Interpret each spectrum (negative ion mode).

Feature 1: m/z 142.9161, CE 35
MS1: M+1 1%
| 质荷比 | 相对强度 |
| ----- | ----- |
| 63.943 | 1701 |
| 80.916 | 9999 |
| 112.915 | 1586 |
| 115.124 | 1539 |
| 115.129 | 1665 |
Reads as inorganic or metal-containing ion. Retention 599 s.

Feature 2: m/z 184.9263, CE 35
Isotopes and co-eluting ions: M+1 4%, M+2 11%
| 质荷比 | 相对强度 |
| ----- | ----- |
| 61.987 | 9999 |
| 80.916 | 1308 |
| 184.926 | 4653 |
Reads as inorganic or metal-containing ion. Retention 604 s.

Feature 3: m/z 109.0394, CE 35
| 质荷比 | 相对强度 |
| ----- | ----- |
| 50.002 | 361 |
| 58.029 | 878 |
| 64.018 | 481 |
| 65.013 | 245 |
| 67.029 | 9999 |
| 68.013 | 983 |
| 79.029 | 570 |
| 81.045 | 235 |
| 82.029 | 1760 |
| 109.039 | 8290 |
Losses from the precursor: HCN to 82.029, C2H2O to 67.029. Retention 606 s.

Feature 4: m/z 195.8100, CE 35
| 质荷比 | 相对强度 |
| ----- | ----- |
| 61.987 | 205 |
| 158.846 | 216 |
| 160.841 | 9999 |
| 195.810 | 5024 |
Reads as inorganic or metal-containing ion. A better scan would help confirm this. Retention 608 s.

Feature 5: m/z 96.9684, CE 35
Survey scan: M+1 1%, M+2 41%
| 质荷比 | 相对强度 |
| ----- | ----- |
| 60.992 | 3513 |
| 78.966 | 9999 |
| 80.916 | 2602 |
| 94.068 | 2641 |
Reads as inorganic or metal-containing ion. Retention 609 s.

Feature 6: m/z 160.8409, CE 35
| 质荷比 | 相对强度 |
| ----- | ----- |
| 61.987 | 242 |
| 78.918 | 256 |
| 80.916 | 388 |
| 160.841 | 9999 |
Reads as inorganic or metal-containing ion. A better scan would help confirm this. Retention 611 s.

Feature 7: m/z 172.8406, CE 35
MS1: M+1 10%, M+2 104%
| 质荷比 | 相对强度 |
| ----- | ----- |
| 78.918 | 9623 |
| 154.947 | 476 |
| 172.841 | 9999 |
Reads as inorganic or metal-containing ion. Retention 612 s.

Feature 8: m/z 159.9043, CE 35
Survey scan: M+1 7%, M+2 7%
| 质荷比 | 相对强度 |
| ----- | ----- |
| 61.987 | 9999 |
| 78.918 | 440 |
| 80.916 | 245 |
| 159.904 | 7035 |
Reads as inorganic or metal-containing ion. Retention 613 s.

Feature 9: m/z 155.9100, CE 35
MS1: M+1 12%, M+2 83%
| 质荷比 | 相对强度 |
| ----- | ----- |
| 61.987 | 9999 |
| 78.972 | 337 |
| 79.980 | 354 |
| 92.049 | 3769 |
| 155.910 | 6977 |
Reads as inorganic or metal-containing ion. Retention 614 s.

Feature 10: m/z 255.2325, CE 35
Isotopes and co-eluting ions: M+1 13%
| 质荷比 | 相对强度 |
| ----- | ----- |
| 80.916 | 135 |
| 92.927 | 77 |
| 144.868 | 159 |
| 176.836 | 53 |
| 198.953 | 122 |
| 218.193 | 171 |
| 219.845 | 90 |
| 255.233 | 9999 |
Likely formula C16H32O2 ([M-H]-, ion C16H31O2-). Retention 615 s.

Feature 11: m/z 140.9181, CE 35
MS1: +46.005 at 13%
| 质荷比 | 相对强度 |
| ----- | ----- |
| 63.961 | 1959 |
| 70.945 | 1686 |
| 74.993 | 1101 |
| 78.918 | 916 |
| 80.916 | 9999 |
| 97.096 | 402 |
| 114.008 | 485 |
Reads as inorganic or metal-containing ion. Retention 615 s.

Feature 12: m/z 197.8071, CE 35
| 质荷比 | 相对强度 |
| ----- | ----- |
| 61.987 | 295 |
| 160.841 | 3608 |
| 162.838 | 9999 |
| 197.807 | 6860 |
Reads as inorganic or metal-containing ion. A better scan would help confirm this. Retention 618 s.

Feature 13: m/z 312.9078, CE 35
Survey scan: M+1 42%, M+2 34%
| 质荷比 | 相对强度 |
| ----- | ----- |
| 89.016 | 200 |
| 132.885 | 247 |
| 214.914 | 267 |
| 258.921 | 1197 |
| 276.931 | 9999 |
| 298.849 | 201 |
Reads as inorganic or metal-containing ion. Retention 620 s.

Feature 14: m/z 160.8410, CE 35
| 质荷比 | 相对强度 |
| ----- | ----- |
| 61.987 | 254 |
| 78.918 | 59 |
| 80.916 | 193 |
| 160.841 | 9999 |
Reads as inorganic or metal-containing ion. A better scan would help confirm this. Retention 622 s.

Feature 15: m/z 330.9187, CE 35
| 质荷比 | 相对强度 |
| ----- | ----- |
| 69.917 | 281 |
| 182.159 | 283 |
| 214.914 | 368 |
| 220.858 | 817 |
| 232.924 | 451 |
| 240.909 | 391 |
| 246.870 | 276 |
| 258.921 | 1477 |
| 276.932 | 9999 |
Reads as inorganic or metal-containing ion. Retention 625 s.

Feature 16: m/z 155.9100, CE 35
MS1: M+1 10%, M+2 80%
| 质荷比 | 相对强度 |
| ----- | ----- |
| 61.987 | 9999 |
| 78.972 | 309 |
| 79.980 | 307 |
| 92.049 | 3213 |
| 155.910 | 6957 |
Reads as inorganic or metal-containing ion. Retention 625 s.

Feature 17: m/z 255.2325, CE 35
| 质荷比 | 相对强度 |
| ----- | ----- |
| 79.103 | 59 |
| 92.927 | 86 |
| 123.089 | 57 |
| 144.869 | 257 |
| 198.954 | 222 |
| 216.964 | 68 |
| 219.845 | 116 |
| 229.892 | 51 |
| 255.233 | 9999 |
Tentative composition C16H31O2-. Retention 626 s.

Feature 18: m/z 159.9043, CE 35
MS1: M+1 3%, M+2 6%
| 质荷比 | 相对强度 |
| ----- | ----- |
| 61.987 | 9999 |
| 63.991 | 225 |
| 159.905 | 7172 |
Reads as inorganic or metal-containing ion. Retention 627 s.

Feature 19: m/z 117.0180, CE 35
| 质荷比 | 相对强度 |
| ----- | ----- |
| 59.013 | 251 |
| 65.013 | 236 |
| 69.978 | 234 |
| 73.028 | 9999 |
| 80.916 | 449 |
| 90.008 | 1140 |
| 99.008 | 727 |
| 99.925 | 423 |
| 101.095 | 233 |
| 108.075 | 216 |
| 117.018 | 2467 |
Losses from the precursor: HCN to 90.008, CO2 to 73.028. Retention 628 s.

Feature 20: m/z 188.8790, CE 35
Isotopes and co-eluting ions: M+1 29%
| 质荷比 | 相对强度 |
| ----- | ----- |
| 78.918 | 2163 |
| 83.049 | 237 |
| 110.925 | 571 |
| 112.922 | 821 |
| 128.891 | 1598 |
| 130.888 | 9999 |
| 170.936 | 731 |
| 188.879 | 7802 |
Reads as inorganic or metal-containing ion. Retention 628 s.

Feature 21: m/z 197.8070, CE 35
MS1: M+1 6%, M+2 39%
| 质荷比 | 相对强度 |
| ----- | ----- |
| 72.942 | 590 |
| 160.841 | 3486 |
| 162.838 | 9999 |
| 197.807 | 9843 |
Reads as inorganic or metal-containing ion. Retention 630 s.

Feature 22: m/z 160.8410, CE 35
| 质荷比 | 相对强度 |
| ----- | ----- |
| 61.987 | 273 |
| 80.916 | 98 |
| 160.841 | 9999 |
Reads as inorganic or metal-containing ion. A better scan would help confirm this. Retention 633 s.

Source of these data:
Acquired on: Q Exactive
Treatment: 13C7,15N-labelled homarine
Setting: Puget Sound seawater, 8 m depth, summer
Material: marine particulate matter on filter
Dose: 90 nM
Method: HILIC negative mode DDA
Latitude and longitude as deposited: 48.15 N, 123.01 W
Time: 6 hours
Project: Homarine catabolism: Isotope-tracing metabolomics experiments for cruise RC104
Accession: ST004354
